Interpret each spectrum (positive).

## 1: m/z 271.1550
strong (>30%): 114.092 [C6H12NO+] 123.092 [C7H11N2+] 156.175
medium (5-30%): 106.065 [C7H8N+] 114.115 124.095 142.123 149.071 [C8H9N2O+] 157.178 158.118 271.155 [precursor]
weak (<5%): 108.069 112.076 [C6H10NO+] 113.108 [C6H13N2+] 243.170
What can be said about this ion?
Best ion formula, uncertain: C15H19N4O+. Retention time: 0.5 min.
Chance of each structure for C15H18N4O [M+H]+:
1,3-bis(5-amino-2-methylphenyl)urea, Cc1ccc(N)cc1NC(=O)Nc1cc(N)ccc1C: 0.45
1,3-bis(3-amino-4-methylphenyl)urea, Cc1ccc(NC(=O)Nc2ccc(C)c(N)c2)cc1N: 0.05
1,3-bis(3-amino-2-methylphenyl)urea, Cc1c(N)cccc1NC(=O)Nc1cccc(N)c1C: 0.03
something else: 0.47

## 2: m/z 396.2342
strong (>30%): 158.117 [C8H16NO2+] 176.128 [C8H18NO3+]
medium (5-30%): 85.029 [C4H5O2+] 100.076 [C5H10NO+] 114.092 [C6H12NO+] 145.050 [C6H9O4+] 145.110 177.132 202.144 [C10H20NO3+] 289.212 [C14H29N2O4+] 396.233 [precursor]
weak (<5%): 127.039 [C6H7O3+] 131.096 159.121 167.123 203.147 290.215
Annotation?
Best ion formula, uncertain: C16H34N3O8+. This ion alone may not settle the call. Retention time: 0.4 min.

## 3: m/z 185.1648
strong (>30%): 185.165 [precursor]
medium (5-30%): 114.092 [C6H12NO+ loss of C4H9N]
weak (<5%): 84.082 [C5H10N+] 86.097 [C5H12N+ loss of C5H9NO] 88.022 98.985 100.077 [C5H10NO+ loss of C5H11N] 110.072 113.964 114.958 115.095 115.965 116.972 117.980 119.976 131.974 132.968 138.057 144.066 155.070 162.967 172.952
Annotation?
Best ion formula, uncertain: C10H21N2O+. Retention time: 0.4 min.

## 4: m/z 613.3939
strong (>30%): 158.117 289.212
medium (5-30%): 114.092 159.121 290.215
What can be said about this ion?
No confident formula. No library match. Retention time: 0.3 min.

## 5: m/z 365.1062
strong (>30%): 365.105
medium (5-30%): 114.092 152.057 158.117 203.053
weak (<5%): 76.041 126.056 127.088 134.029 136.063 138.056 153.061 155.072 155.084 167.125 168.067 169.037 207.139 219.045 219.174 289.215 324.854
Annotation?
The ion is C12H22NaO11+. A better scan would help confirm this. Retention time: 0.4 min.

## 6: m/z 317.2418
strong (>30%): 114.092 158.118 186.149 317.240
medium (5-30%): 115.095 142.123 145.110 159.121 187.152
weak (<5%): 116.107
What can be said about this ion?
Formula candidates: C16H33N2O4+ (score 0.23, explains 79%). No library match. Retention time: 0.3 min.

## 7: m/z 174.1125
strong (>30%): 114.092 [C6H12NO+ loss of C2H4O2] 174.112 [precursor]
medium (5-30%): 84.960 100.076 [C5H10NO+ loss of C3H6O2] 100.991 102.092 [C5H12NO+ loss of C3H4O2] 103.039 [C4H7O3+ loss of C4H9N] 116.071 [C5H10NO2+ loss of C3H6O] 119.002 130.086 [C6H12NO2+ loss of C2H4O] 152.099 158.117 165.007
weak (<5%): 84.045 [C4H6NO+ loss of C4H10O2] 84.081 [C5H10N+ loss of C3H6O3] 112.076 [C6H10NO+ loss of C2H6O2] 115.094 130.097 144.102 [C7H14NO2+ loss of CH2O] 151.937 158.081 [C7H12NO3+ loss of CH4] 158.093
Best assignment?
Ion C8H16NO3+, likely [M+H]+ of C8H15NO3; structure open. Retention time: 0.4 min.

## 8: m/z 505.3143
strong (>30%): 114.092 [C6H12NO+] 158.118 [C8H16NO2+]
medium (5-30%): 155.070 159.121 173.081 176.128 [C8H18NO3+] 238.120 261.133 [C12H21O6+] 289.212 [C14H29N2O4+] 505.312 [precursor]
weak (<5%): 202.144 245.186 369.215 [C16H33O9+]
Which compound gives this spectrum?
Best ion formula, uncertain: C24H45N2O9+. Retention time: 0.4 min.

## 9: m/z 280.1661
strong (>30%): 114.092 [C6H12NO+] 245.186
medium (5-30%): 115.095 158.118 [C8H16NO2+] 193.097 [C10H13N2O2+ loss of C4H9NO] 219.076 237.087 280.170
weak (<5%): 89.060 104.053 107.072 133.032 136.062 150.059 168.139 [C10H18NO+] 246.190
Identity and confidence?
Ion C14H22N3O3+, likely [M+H]+ of C14H21N3O3; structure open. Retention time: 0.5 min.

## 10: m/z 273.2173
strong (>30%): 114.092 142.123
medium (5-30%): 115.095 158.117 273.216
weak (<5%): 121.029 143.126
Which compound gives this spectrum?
Formula candidates: C14H29N2O3+ (score 0.31, explains 76%). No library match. Retention time: 0.4 min.

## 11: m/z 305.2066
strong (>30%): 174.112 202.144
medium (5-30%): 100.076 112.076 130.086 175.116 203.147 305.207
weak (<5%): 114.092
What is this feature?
Formula candidates: C14H29N2O5+ (score 0.50, explains 85%). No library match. Retention time: 0.3 min.

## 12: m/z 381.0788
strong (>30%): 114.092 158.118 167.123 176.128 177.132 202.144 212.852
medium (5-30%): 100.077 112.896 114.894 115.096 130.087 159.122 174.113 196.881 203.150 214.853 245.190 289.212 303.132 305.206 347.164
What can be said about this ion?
Reads as inorganic or metal-containing ion. A better scan would help confirm this. Retention time: 0.3 min.

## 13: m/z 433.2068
strong (>30%): 155.070
medium (5-30%): 83.050 [C5H7O+] 111.044 [C6H7O2+] 127.075 [C7H11O2+] 156.074 173.081 217.107 [C10H17O5+] 389.180 [C18H29O9+ loss of C2H4O] 433.207 [precursor]
weak (<5%): 129.055 [C6H9O3+]
What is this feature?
Tentatively 1,4,7,14,17,20-hexaoxacyclohexacosane-8,13,21,26-tetrone, O=C1CCCCC(=O)OCCOCCOC(=O)CCCCC(=O)OCCOCCO1 (C20H32O10, [M+H]+). Retention time: 0.4 min.
Chance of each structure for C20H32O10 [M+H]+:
1,4,7,14,17,20-hexaoxacyclohexacosane-8,13,21,26-tetrone, O=C1CCCCC(=O)OCCOCCOC(=O)CCCCC(=O)OCCOCCO1: 0.67
something else: 0.33

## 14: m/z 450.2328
strong (>30%): 155.070 433.207 [C20H33O10+ loss of NH3]
medium (5-30%): 83.050 [C5H7O+] 111.044 [C6H7O2+] 112.052 114.093 136.062 156.076 158.118 [C8H16NO2+] 173.081 217.111 289.212 389.181 [C18H29O9+ loss of C2H7NO] 434.211
weak (<5%): 127.076 [C7H11O2+]
Annotation?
Likely 1,4,7,14,17,20-hexaoxacyclohexacosane-8,13,21,26-tetrone, O=C1CCCCC(=O)OCCOCCOC(=O)CCCCC(=O)OCCOCCO1 (C20H32O10, [M+NH4]+). Retention time: 0.5 min.
Chance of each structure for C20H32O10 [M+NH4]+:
1,4,7,14,17,20-hexaoxacyclohexacosane-8,13,21,26-tetrone, O=C1CCCCC(=O)OCCOCCOC(=O)CCCCC(=O)OCCOCCO1: 0.72
something else: 0.28

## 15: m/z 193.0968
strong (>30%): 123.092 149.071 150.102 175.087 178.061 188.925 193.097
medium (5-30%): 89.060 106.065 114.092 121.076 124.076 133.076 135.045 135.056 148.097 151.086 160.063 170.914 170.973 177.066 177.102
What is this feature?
Ion C10H13N2O2+, likely [M+H]+ of C10H12N2O2; structure open. Retention time: 0.5 min.

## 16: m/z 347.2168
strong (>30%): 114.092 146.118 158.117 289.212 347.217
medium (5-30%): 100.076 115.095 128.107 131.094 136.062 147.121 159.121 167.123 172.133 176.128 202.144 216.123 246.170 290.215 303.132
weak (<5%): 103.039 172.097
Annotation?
Formula candidates: C16H31N2O6+ (score 0.10, explains 80%). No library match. Retention time: 0.4 min.

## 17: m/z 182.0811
strong (>30%): 113.964 123.044 [C7H7O2+ loss of C2H5NO] 136.076 [C8H10NO+ loss of CH2O2] 159.013 165.054 [C9H9O3+ loss of NH3]
medium (5-30%): 91.055 [C7H7+ loss of C2H5NO3] 116.966 119.049 [C8H7O+ loss of CH5NO2] 121.040 130.982 131.974 137.079 141.959 144.997 147.044 [C9H7O2+ loss of H2O + NH3] 159.969 160.013
weak (<5%): 124.047 139.050 156.997 166.058 182.081 [precursor]
Best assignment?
Tentatively Tyrosine, NC(Cc1ccc(O)cc1)C(=O)O (C9H11NO3, [M+H]+). A better scan would help confirm this. Retention time: 0.4 min.
Chance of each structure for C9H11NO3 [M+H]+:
Tyrosine, NC(Cc1ccc(O)cc1)C(=O)O: 0.52
o-Tyrosine, NC(Cc1ccccc1O)C(=O)O: 0.04
something else: 0.44

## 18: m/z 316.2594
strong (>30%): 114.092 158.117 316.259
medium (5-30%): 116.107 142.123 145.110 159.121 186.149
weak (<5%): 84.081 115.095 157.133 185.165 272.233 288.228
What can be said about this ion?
Formula candidates: C16H34N3O3+ (score 0.48, explains 86%). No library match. Retention time: 0.4 min.

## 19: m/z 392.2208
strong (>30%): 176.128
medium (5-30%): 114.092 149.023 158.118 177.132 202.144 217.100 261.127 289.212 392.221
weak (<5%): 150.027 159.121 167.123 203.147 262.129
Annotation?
Formula candidates: C17H34N3O5S+ (score 0.12, explains 97%). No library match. Retention time: 0.4 min.

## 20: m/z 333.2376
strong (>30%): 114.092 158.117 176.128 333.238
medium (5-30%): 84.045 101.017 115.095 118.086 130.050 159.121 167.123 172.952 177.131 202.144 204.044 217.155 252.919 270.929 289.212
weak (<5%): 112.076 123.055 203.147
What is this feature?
Low-mass fragments fit 118.086 C5H12NO2+, 84.045 C4H6NO+. Formula candidates: C16H33N2O5+ (score 0.21, explains 63%). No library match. Retention time: 0.4 min.

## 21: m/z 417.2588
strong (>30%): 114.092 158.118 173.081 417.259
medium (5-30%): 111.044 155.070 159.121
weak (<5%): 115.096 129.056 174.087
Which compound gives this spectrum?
Formula candidates: C20H37N2O7+ (score 0.15, explains 85%). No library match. Retention time: 0.4 min.

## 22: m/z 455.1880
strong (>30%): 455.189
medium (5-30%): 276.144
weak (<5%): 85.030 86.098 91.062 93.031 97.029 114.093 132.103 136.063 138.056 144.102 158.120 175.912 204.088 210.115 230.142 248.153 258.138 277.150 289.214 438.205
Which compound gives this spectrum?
Best ion formula, uncertain: C20H32NaO10+. This ion alone may not settle the call. Retention time: 0.4 min.

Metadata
Organism or sample type: Homo sapiens
Acquired on: Q Exactive
Study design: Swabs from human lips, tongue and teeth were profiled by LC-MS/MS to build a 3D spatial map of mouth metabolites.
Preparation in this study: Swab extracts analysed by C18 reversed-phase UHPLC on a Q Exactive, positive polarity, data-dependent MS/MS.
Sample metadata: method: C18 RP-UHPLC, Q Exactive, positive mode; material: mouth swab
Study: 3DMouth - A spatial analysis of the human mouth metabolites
Keywords: Human, Swab, Mouth, Teeth
Repository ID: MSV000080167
